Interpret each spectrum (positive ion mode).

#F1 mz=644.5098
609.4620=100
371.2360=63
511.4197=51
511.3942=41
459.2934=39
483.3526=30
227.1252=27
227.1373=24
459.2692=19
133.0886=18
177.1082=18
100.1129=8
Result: Ion formula C36H70NO8+; adduct and structure open. A better scan would help confirm this. tR 5.2 min.

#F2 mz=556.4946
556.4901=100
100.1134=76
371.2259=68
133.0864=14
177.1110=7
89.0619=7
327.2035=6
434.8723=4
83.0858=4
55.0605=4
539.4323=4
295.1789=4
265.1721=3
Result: Small ions: 100.1134 C6H14N+, 83.0858 C6H11+. tR 5.4 min.

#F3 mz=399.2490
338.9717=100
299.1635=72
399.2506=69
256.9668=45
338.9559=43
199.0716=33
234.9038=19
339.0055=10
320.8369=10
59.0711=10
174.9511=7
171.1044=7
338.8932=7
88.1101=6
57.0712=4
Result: Tentative composition C18H40O7P+. tR 6.6 min.

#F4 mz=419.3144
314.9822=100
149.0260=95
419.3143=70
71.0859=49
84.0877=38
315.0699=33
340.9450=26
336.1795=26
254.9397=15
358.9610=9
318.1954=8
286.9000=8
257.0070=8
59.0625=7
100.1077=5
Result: Ion formula C26H43O4+; adduct and structure open. A better scan would help confirm this. tR 6.6 min.

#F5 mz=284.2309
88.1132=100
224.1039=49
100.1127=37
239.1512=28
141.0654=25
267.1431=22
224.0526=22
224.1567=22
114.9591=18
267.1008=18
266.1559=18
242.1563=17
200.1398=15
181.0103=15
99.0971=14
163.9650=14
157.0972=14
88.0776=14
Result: Small ions: 100.1127 C6H14N+, 88.1132 C5H14N+. tR 6.8 min.

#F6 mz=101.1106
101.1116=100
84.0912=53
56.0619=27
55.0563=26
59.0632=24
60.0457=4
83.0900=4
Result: Neutral losses: C3H6 to 59.0632. tR 7.5 min.

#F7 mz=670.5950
670.5988=100 C40H80NO6+ precursor
88.1131=25 C5H14N+
88.0774=14
Result: Tentative composition C40H80NO6+. Estimated probability 0.81. tR 7.7 min.

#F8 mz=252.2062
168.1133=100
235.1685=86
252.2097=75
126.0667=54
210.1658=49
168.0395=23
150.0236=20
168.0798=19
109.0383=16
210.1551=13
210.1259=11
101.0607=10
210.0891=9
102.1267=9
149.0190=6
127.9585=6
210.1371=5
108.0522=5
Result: Small ions: 102.1267 C6H16N+. Candidate ion formulas, none certain: C14H26N3O+, score 0.11. tR 7.8 min.

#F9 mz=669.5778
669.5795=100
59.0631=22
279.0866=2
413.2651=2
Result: Tentative composition C39H77N2O6+. Another ion of the same compound would help confirm this. tR 8.3 min.

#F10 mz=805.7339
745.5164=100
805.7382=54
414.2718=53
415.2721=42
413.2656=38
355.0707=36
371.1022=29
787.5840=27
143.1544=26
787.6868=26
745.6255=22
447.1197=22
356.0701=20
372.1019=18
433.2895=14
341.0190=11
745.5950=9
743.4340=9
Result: Tentative composition C51H97O6+. Another ion of the same compound would help confirm this. tR 9.5 min.

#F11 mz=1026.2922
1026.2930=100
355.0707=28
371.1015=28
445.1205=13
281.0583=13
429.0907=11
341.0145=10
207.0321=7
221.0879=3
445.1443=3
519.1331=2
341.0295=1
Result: Reads as siloxane background ion. Estimated probability 0.95. tR 10.3 min.

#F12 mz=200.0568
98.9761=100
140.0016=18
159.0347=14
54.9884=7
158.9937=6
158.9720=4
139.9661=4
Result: Probably not a sample metabolite as such: calcium adduct ion, CaC5H15NO3Na+. Estimated probability 0.61. tR 11.0 min.

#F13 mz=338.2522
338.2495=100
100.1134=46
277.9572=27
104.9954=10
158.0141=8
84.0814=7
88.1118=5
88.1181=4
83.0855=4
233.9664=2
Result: Small ions: 100.1134 C6H14N+, 88.1118 C5H14N+, 84.0814 C5H10N+, 83.0855 C6H11+. tR 15.2 min.

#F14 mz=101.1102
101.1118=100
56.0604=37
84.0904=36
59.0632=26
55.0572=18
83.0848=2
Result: Neutral losses: C3H6 to 59.0632. tR 17.8 min.

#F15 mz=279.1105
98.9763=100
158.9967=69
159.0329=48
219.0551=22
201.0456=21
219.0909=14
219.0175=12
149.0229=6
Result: Reads as metal adduct ion. Estimated probability 0.79. tR 18.4 min.

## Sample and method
Sample metadata: material: lipid standards; run type: standard; method: reversed-phase LC-MS, positive mode, QTOF
Study: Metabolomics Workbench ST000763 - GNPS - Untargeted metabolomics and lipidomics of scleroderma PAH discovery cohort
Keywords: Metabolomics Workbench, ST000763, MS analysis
